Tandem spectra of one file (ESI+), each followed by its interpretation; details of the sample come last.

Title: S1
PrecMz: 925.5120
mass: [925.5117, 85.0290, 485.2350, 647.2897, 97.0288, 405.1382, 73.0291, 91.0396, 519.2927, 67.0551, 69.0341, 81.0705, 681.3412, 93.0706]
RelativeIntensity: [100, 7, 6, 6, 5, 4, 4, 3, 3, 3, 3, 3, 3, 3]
annotation: ["C46H78NaO17+ (precursor)", "C4H5O2+", "C22H38NaO10+", null, "C5H5O2+", null, "C3H5O2+", "C3H7O3+", "C27H44NaO8+", "C5H7+", "C4H5O+", "C6H9+", null, "C7H9+"]
Best ion formula, uncertain: C46H78NaO17+. CE 27.5.

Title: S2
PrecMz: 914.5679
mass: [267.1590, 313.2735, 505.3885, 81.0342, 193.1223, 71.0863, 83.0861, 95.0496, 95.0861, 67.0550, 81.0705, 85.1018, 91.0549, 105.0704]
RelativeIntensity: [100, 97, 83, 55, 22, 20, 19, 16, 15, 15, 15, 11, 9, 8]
Small ions: 105.0704 C8H9+, 95.0861 C7H11+, 95.0496 C6H7O+. CE 27.5.

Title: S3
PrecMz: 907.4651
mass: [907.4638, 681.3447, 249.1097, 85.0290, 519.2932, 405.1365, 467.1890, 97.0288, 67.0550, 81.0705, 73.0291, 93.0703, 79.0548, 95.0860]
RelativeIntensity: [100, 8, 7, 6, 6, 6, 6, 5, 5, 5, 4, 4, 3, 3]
annotation: ["C45H72NaO17+ (precursor)", "C33H54NaO13+", "C12H18NaO4+", "C4H5O2+", "C27H44NaO8+", "C15H26NaO11+", "C21H32NaO10+", "C5H5O2+", "C5H7+", "C6H9+", "C3H5O2+", "C7H9+", "C6H7+", "C7H11+"]
Likely formula C45H72O17 ([M+Na]+, ion C45H72NaO17+). CE 27.5.

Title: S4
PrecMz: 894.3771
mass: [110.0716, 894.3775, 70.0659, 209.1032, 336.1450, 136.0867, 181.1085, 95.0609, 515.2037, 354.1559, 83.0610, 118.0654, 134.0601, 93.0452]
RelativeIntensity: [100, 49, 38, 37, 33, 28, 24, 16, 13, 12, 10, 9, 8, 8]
annotation: ["C5H8N3+", "C45H52N9O11+ (precursor)", "C4H8N+", "C9H13N4O2+", null, "C7H10N3+", "C8H13N4O+", "C5H7N2+", null, null, "C4H7N2+", "C8H8N+", "C8H8NO+", "C5H5N2+"]
Best ion formula, uncertain: C45H52N9O11+. CE 27.5.

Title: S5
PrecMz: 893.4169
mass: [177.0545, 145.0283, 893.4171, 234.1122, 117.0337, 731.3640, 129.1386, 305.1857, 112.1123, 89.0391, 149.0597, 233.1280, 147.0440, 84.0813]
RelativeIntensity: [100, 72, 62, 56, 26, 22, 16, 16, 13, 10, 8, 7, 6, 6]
Losses from the precursor: C6H10O5 to 731.3640. Small ions: 129.1386 C7H17N2+, 112.1123 C7H14N+, 89.0391 C7H5+, 84.0813 C5H10N+. CE 27.5.

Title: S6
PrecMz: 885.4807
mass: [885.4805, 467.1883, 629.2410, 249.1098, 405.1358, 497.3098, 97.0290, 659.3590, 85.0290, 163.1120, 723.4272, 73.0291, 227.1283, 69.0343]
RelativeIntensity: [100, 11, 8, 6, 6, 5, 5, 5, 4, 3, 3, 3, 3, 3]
annotation: ["C43H74NaO17+ (precursor)", "C21H32NaO10+", "C27H42NaO15+", "C12H18NaO4+", "C15H26NaO11+", null, "C5H5O2+", null, "C4H5O2+", "C11H15O+", "C37H64NaO12+", "C3H5O2+", "C12H19O4+", "C4H5O+"]
Likely formula C43H74O17 ([M+Na]+, ion C43H74NaO17+). CE 27.5.

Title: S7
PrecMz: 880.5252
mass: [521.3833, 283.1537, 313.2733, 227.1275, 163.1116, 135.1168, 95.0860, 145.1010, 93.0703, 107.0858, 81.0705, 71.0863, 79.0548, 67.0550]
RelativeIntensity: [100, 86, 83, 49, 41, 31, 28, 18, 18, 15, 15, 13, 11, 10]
annotation: ["C31H53O6+", "C15H23O5+", "C19H37O3+", "C12H19O4+", "C11H15O+", "C10H15+", "C7H11+", "C11H13+", "C7H9+", "C8H11+", "C6H9+", "C5H11+", "C6H7+", "C5H7+"]
Likely formula C43H74O17 ([M+NH4]+, ion C43H78NO17+). CE 27.5.

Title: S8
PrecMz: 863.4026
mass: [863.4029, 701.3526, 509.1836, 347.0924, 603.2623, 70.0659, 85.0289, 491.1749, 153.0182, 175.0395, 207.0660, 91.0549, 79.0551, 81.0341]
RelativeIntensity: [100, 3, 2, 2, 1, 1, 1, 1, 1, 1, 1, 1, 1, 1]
Losses from the precursor: C6H10O5 to 701.3526. Small ions: 85.0289 C4H5O2+. CE 27.5.

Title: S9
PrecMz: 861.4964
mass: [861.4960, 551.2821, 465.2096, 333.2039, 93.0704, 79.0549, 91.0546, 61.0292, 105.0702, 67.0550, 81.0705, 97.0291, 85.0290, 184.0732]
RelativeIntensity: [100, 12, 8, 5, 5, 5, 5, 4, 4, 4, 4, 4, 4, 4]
Small ions: 105.0702 C8H9+, 93.0704 C7H9+, 91.0546 C7H7+. CE 27.5.

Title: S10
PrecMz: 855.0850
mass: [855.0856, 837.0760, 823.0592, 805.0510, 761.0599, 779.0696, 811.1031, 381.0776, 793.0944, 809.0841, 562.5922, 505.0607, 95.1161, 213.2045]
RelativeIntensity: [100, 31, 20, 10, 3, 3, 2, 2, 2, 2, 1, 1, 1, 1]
Losses from the precursor: H2O to 837.0760, CH4O to 823.0592. CE 27.5.

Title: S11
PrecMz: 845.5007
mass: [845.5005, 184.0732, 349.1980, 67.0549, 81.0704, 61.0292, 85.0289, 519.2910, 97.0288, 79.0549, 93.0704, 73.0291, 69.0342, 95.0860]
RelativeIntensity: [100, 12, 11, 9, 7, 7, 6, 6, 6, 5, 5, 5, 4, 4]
Small ions: 97.0288 C5H5O2+, 95.0860 C7H11+, 93.0704 C7H9+, 85.0289 C4H5O2+, 81.0704 C6H9+. CE 27.5.

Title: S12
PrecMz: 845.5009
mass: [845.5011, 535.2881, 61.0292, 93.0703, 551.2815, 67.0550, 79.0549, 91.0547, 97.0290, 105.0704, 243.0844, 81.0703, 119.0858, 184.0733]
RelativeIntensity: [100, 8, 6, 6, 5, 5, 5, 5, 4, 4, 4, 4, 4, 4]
Small ions: 119.0858 C9H11+, 105.0704 C8H9+, 97.0290 C5H5O2+, 93.0703 C7H9+, 91.0547 C7H7+, 81.0703 C6H9+. CE 27.5.

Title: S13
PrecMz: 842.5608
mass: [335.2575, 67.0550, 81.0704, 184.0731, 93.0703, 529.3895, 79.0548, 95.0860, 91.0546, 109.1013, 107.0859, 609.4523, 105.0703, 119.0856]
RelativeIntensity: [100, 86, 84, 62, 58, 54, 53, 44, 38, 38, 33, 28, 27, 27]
Small ions: 119.0856 C9H11+, 109.1013 C8H13+, 107.0859 C8H11+, 105.0703 C8H9+, 95.0860 C7H11+, 93.0703 C7H9+, 91.0546 C7H7+, 81.0704 C6H9+. CE 27.5.

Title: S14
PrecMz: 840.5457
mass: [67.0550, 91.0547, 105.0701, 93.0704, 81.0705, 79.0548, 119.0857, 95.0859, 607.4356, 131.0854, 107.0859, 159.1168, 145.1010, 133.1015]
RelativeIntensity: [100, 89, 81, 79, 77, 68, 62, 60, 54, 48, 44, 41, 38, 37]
Small ions: 159.1168 C12H15+, 145.1010 C11H13+, 133.1015 C10H13+, 131.0854 C10H11+, 119.0857 C9H11+, 107.0859 C8H11+, 105.0701 C8H9+, 95.0859 C7H11+, 93.0704 C7H9+, 91.0547 C7H7+. CE 27.5.

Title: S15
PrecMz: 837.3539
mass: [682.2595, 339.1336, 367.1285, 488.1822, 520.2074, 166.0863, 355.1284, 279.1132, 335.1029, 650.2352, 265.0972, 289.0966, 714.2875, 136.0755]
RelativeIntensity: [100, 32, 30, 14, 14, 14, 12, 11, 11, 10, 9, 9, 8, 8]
annotation: ["C34H40N3O12+", "C19H19N2O4+", "C20H19N2O5+", "C27H26N3O6+", "C28H30N3O7+", "C9H12NO2+", "C19H19N2O5+", "C17H15N2O2+", "C19H15N2O4+", "C33H36N3O11+", "C16H13N2O2+", "C18H13N2O2+", "C35H44N3O13+", "C8H10NO+"]
Likely formula C42H52N4O14 ([M+H]+, ion C42H53N4O14+). CE 27.5.

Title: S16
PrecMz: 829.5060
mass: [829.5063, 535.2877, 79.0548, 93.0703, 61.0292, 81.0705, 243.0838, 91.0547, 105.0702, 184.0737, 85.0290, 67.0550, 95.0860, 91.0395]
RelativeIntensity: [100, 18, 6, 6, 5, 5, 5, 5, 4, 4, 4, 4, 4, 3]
Small ions: 105.0702 C8H9+, 95.0860 C7H11+, 93.0703 C7H9+, 91.0547 C7H7+, 91.0395 C3H7O3+, 85.0290 C4H5O2+. CE 27.5.

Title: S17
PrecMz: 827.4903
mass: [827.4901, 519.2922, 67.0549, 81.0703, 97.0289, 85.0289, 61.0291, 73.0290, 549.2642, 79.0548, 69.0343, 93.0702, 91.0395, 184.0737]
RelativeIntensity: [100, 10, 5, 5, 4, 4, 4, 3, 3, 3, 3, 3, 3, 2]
annotation: ["C45H72NaO12+ (precursor)", "C27H44NaO8+", "C5H7+", "C6H9+", "C5H5O2+", "C4H5O2+", "C2H5O2+", "C3H5O2+", null, "C6H7+", "C4H5O+", "C7H9+", "C3H7O3+", "C9H12O4+•"]
Likely formula C45H72O12 ([M+Na]+, ion C45H72NaO12+). CE 27.5.

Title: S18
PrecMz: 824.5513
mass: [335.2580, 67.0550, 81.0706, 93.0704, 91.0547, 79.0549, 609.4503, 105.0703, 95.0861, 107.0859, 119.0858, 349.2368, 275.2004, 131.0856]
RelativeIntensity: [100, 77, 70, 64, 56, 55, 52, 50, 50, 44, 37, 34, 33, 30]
Small ions: 131.0856 C10H11+, 119.0858 C9H11+, 107.0859 C8H11+, 105.0703 C8H9+, 95.0861 C7H11+, 93.0704 C7H9+, 91.0547 C7H7+. CE 27.5.

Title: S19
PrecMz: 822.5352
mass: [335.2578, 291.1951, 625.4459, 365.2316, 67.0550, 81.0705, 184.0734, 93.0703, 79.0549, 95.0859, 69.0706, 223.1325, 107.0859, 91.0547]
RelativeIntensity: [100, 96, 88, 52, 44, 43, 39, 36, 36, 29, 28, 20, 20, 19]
Small ions: 107.0859 C8H11+, 95.0859 C7H11+, 93.0703 C7H9+, 91.0547 C7H7+. CE 27.5.

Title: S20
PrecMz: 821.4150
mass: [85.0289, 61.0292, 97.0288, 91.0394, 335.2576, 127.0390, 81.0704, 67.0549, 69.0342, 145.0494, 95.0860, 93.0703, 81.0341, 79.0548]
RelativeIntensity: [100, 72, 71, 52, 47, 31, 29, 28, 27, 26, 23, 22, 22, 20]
annotation: ["C4H5O2+", "C2H5O2+", "C5H5O2+", "C3H7O3+", "C21H35O3+", "C6H7O3+", "C6H9+", "C5H7+", "C4H5O+", "C6H9O4+", "C7H11+", "C7H9+", "C5H5O+", "C6H7+"]
Best ion formula, uncertain: C39H65O18+. CE 27.5.

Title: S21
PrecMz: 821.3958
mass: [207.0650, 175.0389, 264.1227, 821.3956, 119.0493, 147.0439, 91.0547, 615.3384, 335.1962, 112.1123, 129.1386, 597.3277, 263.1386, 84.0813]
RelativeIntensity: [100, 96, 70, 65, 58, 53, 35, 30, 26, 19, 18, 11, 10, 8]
Small ions: 129.1386 C7H17N2+, 112.1123 C7H14N+, 91.0547 C7H7+, 84.0813 C5H10N+. CE 27.5.

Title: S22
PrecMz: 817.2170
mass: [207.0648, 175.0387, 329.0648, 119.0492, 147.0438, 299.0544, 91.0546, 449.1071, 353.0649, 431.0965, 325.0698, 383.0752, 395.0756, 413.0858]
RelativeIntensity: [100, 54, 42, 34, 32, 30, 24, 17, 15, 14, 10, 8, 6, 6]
annotation: ["C11H11O4+", "C10H7O3+", "C17H13O7+", "C8H7O+", "C9H7O2+", "C16H11O6+", "C7H7+", "C21H21O11+", "C19H13O7+", "C21H19O10+", "C18H13O6+", "C20H15O8+", "C21H15O8+", "C21H17O9+"]
Tentatively 7-O-(6-sinapoylglucosyl)isoorientin, COc1cc(C=CC(=O)OCC2OC(Oc3cc4oc(-c5ccc(O)c(O)c5)cc(=O)c4c(O)c3C3OC(CO)C(O)C(O)C3O)C(O)C(O)C2O)cc(OC)c1O or a related isomer (C38H40O20, [M+H]+). Likely class: Flavonoids. CE 27.5.
Candidates for C38H40O20 [M+H]+, with the chance of each: 7-O-(6-sinapoylglucosyl)isoorientin, COc1cc(C=CC(=O)OCC2OC(Oc3cc4oc(-c5ccc(O)c(O)c5)cc(=O)c4c(O)c3C3OC(CO)C(O)C(O)C3O)C(O)C(O)C2O)cc(OC)c1O: 0.27; not listed: 0.73

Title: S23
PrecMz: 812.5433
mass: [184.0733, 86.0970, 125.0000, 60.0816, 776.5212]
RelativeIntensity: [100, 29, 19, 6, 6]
annotation: ["C5H15NO4P+", "C5H12N+", "C2H6O4P+", "C3H10N+", "C44H75NO8P+ (loss of 2 H2O)"]
Likely formula C44H78NO10P ([M+H]+, ion C44H79NO10P+). Likely class: Glycerophospholipids. CE 27.5.

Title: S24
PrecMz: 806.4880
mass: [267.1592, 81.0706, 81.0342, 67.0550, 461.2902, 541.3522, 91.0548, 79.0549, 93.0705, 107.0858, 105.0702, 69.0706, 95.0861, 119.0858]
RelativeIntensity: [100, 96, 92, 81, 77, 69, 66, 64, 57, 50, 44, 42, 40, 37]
Small ions: 119.0858 C9H11+, 107.0858 C8H11+, 105.0702 C8H9+, 91.0548 C7H7+. CE 27.5.

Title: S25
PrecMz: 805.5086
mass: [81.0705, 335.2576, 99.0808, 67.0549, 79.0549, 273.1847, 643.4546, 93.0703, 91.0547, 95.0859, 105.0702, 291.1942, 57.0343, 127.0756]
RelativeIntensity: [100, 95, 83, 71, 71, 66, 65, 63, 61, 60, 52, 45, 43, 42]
Losses from the precursor: C6H10O5 to 643.4546. Small ions: 127.0756 C7H11O2+, 105.0702 C8H9+, 99.0808 C6H11O+, 95.0859 C7H11+, 93.0703 C7H9+, 91.0547 C7H7+. CE 27.5.

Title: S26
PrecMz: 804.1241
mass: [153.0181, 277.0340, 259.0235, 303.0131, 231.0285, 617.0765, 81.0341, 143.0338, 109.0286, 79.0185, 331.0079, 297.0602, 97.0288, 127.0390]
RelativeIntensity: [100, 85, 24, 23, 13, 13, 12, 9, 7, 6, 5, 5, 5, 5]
annotation: ["C7H5O4+", "C13H9O7+", "C13H7O6+", null, "C12H7O5+", "C27H21O17+", "C5H5O+", "C6H7O4+", "C6H5O2+", "C5H3O+", null, "C13H13O8+", "C5H5O2+", "C6H7O3+"]
Tentatively O=C(OC1OC2COC(=O)c3cc(O)c(O)c(O)c3-c3c(cc(O)c(O)c3O)C(=O)OC(C2O)C1OC(=O)c1cc(O)c(O)c(O)c1)c1cc(O)c(O)c(O)c1 or a related isomer (C34H26O22, [M+NH4]+). Likely class: Tannins. CE 27.5.

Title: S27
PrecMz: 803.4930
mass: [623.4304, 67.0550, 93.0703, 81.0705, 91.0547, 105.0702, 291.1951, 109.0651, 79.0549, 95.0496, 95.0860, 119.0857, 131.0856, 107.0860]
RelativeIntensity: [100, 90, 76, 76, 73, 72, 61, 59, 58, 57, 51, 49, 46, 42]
Losses from the precursor: C6H12O6 to 623.4304. Small ions: 131.0856 C10H11+, 119.0857 C9H11+, 109.0651 C7H9O+, 107.0860 C8H11+, 105.0702 C8H9+, 95.0860 C7H11+, 95.0496 C6H7O+, 93.0703 C7H9+, 91.0547 C7H7+. CE 27.5.

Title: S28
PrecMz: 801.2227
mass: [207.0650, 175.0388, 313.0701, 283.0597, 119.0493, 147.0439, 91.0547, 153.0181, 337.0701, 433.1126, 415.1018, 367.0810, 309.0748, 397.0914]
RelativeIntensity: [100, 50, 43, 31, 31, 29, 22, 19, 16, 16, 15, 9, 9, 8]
annotation: ["C11H11O4+", "C10H7O3+", "C17H13O6+", "C16H11O5+", "C8H7O+", "C9H7O2+", "C7H7+", "C7H5O4+", "C19H13O6+", "C21H21O10+", "C21H19O9+", "C20H15O7+", "C18H13O5+", "C21H17O8+"]
Tentatively 6'''-O-Sinapoylsaponarin, COc1cc(C=CC(=O)OCC2OC(Oc3cc4oc(-c5ccc(O)cc5)cc(=O)c4c(O)c3C3OC(CO)C(O)C(O)C3O)C(O)C(O)C2O)cc(OC)c1O or a related isomer (C38H40O19, [M+H]+). CE 27.5.
Candidates for C38H40O19 [M+H]+, with the chance of each: 6'''-O-Sinapoylsaponarin, COc1cc(C=CC(=O)OCC2OC(Oc3cc4oc(-c5ccc(O)cc5)cc(=O)c4c(O)c3C3OC(CO)C(O)C(O)C3O)C(O)C(O)C2O)cc(OC)c1O: 0.14; 2''-O-(6-sinapoylglucosyl)isovitexin, COc1cc(C=CC(=O)OCC2OC(OC3C(c4c(O)cc5oc(-c6ccc(O)cc6)cc(=O)c5c4O)OC(CO)C(O)C3O)C(O)C(O)C2O)cc(OC)c1O: 0.09; not listed: 0.77

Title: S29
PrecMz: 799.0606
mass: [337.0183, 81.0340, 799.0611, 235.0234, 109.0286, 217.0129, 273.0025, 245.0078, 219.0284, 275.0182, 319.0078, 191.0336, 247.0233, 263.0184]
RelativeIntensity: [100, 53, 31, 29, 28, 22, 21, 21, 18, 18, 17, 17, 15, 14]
annotation: ["C14H9O10+", "C5H5O+", "C34H23O23+ (precursor)", "C11H7O6+", "C6H5O2+", null, null, null, "C11H7O5+", "C13H7O7+", null, "C10H7O4+", "C12H7O6+", "C12H7O7+"]
Likely formula C34H22O23 ([M+H]+, ion C34H23O23+). Likely class: Tannins. CE 27.5.
